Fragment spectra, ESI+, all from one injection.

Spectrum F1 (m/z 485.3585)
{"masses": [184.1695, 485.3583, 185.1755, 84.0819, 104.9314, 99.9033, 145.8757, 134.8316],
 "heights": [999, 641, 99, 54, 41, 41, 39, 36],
 "annotation": ["C11H22NO+", "C26H49N2O6+ (precursor)", "", "C5H10N+", "", "", "", ""]}
Annotation: Composition C26H49N2O6+; not identified further. This scan alone may not settle the call. Confidence 0.97. Observed at 37 s.

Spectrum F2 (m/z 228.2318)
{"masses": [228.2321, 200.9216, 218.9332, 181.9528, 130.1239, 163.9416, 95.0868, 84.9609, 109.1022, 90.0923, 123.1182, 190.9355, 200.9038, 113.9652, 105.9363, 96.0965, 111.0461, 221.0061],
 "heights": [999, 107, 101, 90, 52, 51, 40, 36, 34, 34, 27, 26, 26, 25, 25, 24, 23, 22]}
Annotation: Ion formula probably C14H30NO+. This scan alone may not settle the call. Observed at 37 s.

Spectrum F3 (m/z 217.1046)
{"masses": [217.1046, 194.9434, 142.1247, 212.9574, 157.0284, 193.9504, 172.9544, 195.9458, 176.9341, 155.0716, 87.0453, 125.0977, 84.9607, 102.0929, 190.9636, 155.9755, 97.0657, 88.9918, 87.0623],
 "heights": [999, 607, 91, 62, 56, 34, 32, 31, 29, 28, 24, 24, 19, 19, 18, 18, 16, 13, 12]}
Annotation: Likely inorganic or metal-containing ion. Confidence 0.80. Observed at 38 s.

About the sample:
Listed for the study as a whole: Homo sapiens, environmental samples
Acquired on: Orbitrap (Q-Exactive)
Study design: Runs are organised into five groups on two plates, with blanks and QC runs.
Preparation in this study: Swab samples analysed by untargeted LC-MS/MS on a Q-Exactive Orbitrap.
Material: swab
